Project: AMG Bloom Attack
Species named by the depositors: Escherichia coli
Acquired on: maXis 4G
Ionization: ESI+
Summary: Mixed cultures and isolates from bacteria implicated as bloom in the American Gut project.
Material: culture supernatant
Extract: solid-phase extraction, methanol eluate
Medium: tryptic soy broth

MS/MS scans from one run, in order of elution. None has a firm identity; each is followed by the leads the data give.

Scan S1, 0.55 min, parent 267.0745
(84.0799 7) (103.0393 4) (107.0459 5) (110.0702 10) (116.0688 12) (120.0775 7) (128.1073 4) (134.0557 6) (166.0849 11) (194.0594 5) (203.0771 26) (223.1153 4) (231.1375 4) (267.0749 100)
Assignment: Ion formula probably C10H16N2NaO3S+. This ion alone may not settle the call. Estimated probability 0.66.
Peaks: m/z 267.0749 C10H16N2NaO3S+ precursor; m/z 203.0771 C9H12N2NaO2+; m/z 194.0594 C8H13NNaOS+; m/z 166.0849 C9H12NO2+; m/z 134.0557 C6H9NNaO+; m/z 128.1073 C7H14NO+; m/z 120.0775 C6H11NNa+; m/z 116.0688 C5H10NO2+; m/z 103.0393 C4H7O3+; m/z 84.0799 C5H10N+

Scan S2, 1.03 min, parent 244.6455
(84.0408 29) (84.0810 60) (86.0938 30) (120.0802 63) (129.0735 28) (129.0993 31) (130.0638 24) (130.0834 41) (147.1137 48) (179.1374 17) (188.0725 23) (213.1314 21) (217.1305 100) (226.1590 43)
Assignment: No confident formula. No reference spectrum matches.

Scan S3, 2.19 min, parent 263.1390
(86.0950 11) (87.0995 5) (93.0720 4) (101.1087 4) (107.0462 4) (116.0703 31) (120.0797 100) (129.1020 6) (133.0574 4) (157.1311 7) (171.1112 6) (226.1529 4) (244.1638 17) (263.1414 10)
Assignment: C14H19N2O3+; most likely C14H18N2O3 as [M+H]+. No structure assigned. Likely class: Carboxylic acids and derivatives. Estimated probability 0.78.
Peaks: m/z 171.1112 C8H15N2O2+; m/z 129.1020 C6H13N2O+; m/z 120.0797 C8H10N+; m/z 116.0703 C5H10NO2+; m/z 107.0462 C2H7N2O3+; m/z 86.0950 C5H12N+

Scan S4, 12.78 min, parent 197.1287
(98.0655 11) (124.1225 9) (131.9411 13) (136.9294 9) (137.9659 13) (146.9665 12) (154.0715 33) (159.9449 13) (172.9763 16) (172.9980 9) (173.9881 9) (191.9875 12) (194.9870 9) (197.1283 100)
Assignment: Ion formula probably C10H17N2O2+. This scan alone may not settle the call.
